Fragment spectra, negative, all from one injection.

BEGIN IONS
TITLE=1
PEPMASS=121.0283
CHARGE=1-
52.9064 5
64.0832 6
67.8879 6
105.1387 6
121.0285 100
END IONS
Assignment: Best ion formula, uncertain: C7H5O2-. Possibly formed in the source. RT 5.0 min. Collision energy 30.

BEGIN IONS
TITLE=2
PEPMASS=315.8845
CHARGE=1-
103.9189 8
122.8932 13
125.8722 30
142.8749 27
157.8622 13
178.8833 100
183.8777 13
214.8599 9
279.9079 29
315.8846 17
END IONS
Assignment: Likely inorganic or metal-containing ion. RT 5.3 min. Collision energy 30.

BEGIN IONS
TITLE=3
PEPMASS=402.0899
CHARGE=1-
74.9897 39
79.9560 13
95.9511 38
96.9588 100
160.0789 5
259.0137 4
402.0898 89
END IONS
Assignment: Not annotated. RT 5.3 min. Collision energy 30.

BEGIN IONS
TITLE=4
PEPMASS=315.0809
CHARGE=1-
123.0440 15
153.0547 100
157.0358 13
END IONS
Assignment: Formula candidates: C12H15N2O8-, score 0.32. RT 5.6 min. Collision energy 30.

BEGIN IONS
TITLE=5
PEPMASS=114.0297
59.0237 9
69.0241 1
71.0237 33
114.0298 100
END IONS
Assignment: Mass differences fit HNCO to 71.0237. Small ions: 71.0237 C2H3N2O-. RT 5.6 min. Collision energy 30.

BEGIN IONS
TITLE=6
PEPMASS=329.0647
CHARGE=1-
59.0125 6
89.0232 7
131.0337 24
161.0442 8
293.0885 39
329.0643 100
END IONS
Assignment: Ion C11H18ClO9-, likely [M+Cl]- of C11H18O9; structure open. Likely class: Organooxygen compounds. Another ion of the same compound would help confirm this. RT 5.6 min. Collision energy 30.
Peak assignments: m/z 329.0643 C11H18ClO9- (precursor); m/z 161.0442 C6H9O5-; m/z 131.0337 C5H7O4-; m/z 89.0232 C3H5O3-; m/z 59.0125 C2H3O2-

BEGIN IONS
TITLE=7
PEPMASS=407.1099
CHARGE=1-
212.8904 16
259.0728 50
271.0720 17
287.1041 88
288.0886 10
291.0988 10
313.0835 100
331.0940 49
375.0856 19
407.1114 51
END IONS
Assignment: Formula candidates: C15H23N2O9S-, score 0.09. RT 5.7 min. Collision energy 30.

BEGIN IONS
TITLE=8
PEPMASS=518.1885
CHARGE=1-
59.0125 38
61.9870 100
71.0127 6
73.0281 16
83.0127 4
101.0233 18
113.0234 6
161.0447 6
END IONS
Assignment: Best ion formula, uncertain: C22H32NO13-. RT 5.7 min. Collision energy 30.
Peak assignments: m/z 161.0447 C6H9O5-; m/z 113.0234 C5H5O3-; m/z 101.0233 C4H5O3-; m/z 83.0127 C4H3O2-; m/z 73.0281 C3H5O2-; m/z 71.0127 C3H3O2-; m/z 59.0125 C2H3O2-

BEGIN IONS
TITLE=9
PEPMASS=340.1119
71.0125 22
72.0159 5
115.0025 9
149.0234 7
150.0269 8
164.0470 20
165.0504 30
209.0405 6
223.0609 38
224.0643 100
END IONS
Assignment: Best ion formula, uncertain: C16H19O8-. The selected precursor is its M+1 isotope peak. The spectrum may be mixed. RT 5.9 min. Collision energy 30.

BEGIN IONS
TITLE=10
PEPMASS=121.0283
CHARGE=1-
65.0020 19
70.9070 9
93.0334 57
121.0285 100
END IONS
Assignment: Best ion formula, uncertain: C7H5O2-. A better scan would help confirm this. RT 5.9 min. Collision energy 30.
Peak assignments: m/z 121.0285 C7H5O2- (precursor); m/z 93.0334 C6H5O-; m/z 65.0020 C4HO-

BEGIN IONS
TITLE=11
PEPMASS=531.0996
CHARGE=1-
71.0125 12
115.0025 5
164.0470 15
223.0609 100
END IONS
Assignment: Formula candidates: C21H23O16-, score 0.75. If right, neutral C21H24O16, [M-H]-. Under C21H23O16-: assigned ions: 223.0609 C11H11O5-, 115.0025 C4H3O4-, 71.0125 C3H3O2-. RT 5.9 min. Collision energy 30.

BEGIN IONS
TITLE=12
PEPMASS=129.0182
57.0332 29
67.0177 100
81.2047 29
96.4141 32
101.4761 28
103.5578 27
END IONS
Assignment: Composition C5H5O4-; not identified further. RT 6.0 min. Collision energy 30.
Peak assignments: m/z 67.0177 C4H3O-; m/z 57.0332 C3H5O-

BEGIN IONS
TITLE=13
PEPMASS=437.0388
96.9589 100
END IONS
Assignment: Best ion formula, uncertain: C15H17O13S-. Another ion of the same compound would help confirm this. RT 6.0 min. Collision energy 30.
Peak assignments: m/z 96.9589 HO4S-

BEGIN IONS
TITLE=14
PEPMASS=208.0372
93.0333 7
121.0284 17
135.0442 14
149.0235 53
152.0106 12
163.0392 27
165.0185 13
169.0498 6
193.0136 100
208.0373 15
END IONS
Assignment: Formula candidates: C6H11NO5P-, score 0.28. RT 6.0 min. Collision energy 30.

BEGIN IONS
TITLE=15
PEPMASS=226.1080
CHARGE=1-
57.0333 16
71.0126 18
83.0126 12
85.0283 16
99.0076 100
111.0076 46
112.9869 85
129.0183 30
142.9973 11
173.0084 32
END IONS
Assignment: Formula candidates: C11H16NO4-, score 0.67. Under C11H16NO4-: assigned ions: 129.0183 C5H5O4-, 112.9869 C4HO4-, 111.0076 C5H3O3-, 99.0076 C4H3O3-, 85.0283 C4H5O2-, 83.0126 C4H3O2-, 71.0126 C3H3O2-, 57.0333 C3H5O-. RT 6.1 min. Collision energy 30.

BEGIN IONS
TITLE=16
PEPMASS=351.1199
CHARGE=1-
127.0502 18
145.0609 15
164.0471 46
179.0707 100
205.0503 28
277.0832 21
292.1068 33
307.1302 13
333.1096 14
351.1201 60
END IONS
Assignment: Not annotated. RT 6.4 min. Collision energy 30.

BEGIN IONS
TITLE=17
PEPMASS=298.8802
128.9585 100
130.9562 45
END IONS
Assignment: Likely inorganic or metal-containing ion. RT 6.8 min. Collision energy 30.

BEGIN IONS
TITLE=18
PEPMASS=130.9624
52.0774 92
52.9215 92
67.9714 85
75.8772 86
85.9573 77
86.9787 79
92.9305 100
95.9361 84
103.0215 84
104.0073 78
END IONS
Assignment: Likely inorganic or metal-containing ion. The spectrum may be mixed. RT 6.9 min. Collision energy 30.

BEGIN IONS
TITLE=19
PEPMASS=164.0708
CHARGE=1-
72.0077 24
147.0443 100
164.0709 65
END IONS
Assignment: C9H11NO2, seen as [M-H]-; assigned to Phenylalanine, NC(Cc1ccccc1)C(=O)O. RT 7.0 min. Collision energy 30.
Peak assignments: m/z 164.0709 C9H10NO2- (precursor); m/z 147.0443 C9H7O2-; m/z 72.0077 C2H2NO2-
Chance of each structure for C9H11NO2 [M-H]-: Phenylalanine, NC(Cc1ccccc1)C(=O)O: 0.97; none of these: 0.03

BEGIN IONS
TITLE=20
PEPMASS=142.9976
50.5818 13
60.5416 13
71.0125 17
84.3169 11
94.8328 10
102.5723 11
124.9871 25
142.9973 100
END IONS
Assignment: Best ion formula, uncertain: C5H3O5-. A better scan would help confirm this. RT 7.0 min. Collision energy 30.

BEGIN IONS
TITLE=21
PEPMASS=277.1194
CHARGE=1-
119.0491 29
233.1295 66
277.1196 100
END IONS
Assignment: Formula candidates: C12H22O5P-, score 0.17; C11H18FN2O5-, score 0.12. RT 7.0 min. Collision energy 30.

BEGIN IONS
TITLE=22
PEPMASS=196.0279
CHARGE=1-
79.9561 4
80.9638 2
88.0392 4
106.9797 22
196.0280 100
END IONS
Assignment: Ion C5H10NO5S-, likely [M-H]- of C5H11NO5S; structure open. RT 7.1 min. Collision energy 30.
Peak assignments: m/z 196.0280 C5H10NO5S- (precursor); m/z 106.9797 C2H3O3S-; m/z 88.0392 C3H6NO2-; m/z 80.9638 HO3S-
Chance of each structure for C5H11NO5S [M-H]-: CN(CCS(=O)(=O)O)CC(=O)O (in silico): 0.14; Tauropine, CC(NCCS(=O)(=O)O)C(=O)O: 0.13; none of these: 0.73

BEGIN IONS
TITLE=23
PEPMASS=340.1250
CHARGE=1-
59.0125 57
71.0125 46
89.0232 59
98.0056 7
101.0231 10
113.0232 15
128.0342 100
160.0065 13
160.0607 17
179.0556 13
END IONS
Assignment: Ion C12H22NO10-, likely [M-H]- of C12H23NO10; structure open. RT 7.5 min. Collision energy 30.
Peak assignments: m/z 179.0556 C6H11O6-; m/z 160.0607 C6H10NO4-; m/z 128.0342 C5H6NO3-; m/z 113.0232 C5H5O3-; m/z 101.0231 C4H5O3-; m/z 89.0232 C3H5O3-; m/z 71.0125 C3H3O2-; m/z 59.0125 C2H3O2-
Chance of each structure for C12H23NO10 [M-H]-: Trehalosamine, NC1C(OC2OC(CO)C(O)C(O)C2O)OC(CO)C(O)C1O: 0.06; NC(C=O)C(OC1OC(CO)C(O)C(O)C1O)C(O)C(O)CO: 0.05; none of these: 0.89

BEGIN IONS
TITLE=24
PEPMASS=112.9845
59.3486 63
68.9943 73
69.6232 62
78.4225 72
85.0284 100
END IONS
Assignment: Composition C2F3O2-; not identified further. A better scan would help confirm this. Some main peaks are unassigned, so the spectrum may be mixed. RT 7.8 min. Collision energy 30.

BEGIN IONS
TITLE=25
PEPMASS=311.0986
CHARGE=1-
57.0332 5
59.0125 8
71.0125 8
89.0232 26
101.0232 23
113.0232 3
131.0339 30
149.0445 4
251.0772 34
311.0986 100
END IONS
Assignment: Formula candidates: C12H15N4O6-, score 0.52. If right, neutral C12H16N4O6, [M-H]-. Under C12H15N4O6-: peaks explained: 251.0772 C10H11N4O4-, 113.0232 C5H5O3-, 101.0232 C4H5O3-, 89.0232 C3H5O3-, 71.0125 C3H3O2-, 59.0125 C2H3O2-, 57.0332 C3H5O-. Mass differences fit C6H10O5 to 149.0445, C6H12O6 to 131.0339. RT 8.3 min. Collision energy 30.

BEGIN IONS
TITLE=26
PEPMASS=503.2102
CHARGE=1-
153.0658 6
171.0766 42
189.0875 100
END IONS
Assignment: No annotation. RT 8.4 min. Collision energy 30.

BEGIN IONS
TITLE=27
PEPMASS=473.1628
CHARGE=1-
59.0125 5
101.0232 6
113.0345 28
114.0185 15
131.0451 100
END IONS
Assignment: Small ions: 114.0185 C4H4NO3-, 101.0232 C4H5O3-. RT 8.6 min. Collision energy 30.

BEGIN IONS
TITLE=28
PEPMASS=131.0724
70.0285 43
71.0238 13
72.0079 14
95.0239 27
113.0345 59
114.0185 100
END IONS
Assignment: No confident match or formula. The spectrum may be mixed. RT 8.6 min. Collision energy 30.

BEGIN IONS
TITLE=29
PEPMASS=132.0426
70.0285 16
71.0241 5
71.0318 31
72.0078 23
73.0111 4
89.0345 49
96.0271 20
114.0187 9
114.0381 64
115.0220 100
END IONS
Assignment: Ion C3H6N3O3-, likely [M-H]- of C3H7N3O3; structure open. Some main peaks are unassigned, so the spectrum may be mixed. The spectrum may be mixed. RT 8.6 min. Collision energy 30.

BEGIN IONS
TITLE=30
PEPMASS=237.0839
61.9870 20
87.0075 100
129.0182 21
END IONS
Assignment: Formula candidates: C6H13N4O6-, score 0.83. Small ions: 87.0075 C3H3O3-. The spectrum may be mixed. RT 8.7 min. Collision energy 30.

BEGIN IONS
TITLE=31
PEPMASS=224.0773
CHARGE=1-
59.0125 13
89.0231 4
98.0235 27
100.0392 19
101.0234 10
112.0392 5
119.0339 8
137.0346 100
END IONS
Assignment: Composition C7H14NO7-; not identified further. Some main peaks are unassigned, so the spectrum may be mixed. RT 8.8 min. Collision energy 30.

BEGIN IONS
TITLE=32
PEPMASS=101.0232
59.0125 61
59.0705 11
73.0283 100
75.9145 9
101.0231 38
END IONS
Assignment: Best ion formula, uncertain: C4H5O3-. RT 9.0 min. Collision energy 30.
Peak assignments: m/z 101.0231 C4H5O3- (precursor); m/z 73.0283 C3H5O2-; m/z 59.0125 C2H3O2-

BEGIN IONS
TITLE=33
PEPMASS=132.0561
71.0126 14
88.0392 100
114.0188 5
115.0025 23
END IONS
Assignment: Unknown. The spectrum may be mixed. RT 9.1 min. Collision energy 30.

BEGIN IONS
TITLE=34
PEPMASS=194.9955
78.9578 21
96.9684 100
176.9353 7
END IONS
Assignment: Likely inorganic or metal-containing ion. The spectrum may be mixed. RT 9.2 min. Collision energy 30.

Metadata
Organism: Arabidopsis thaliana
Instrument: Thermo Q Exactive HF hybrid Orbitrap
Preparation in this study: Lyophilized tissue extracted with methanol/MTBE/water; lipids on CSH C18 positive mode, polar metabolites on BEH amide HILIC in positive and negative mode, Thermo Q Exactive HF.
Material: plant tissue
Method: HILIC amide, negative mode
Study: Arabidopsis Nit1 knockout metabolomics
Repository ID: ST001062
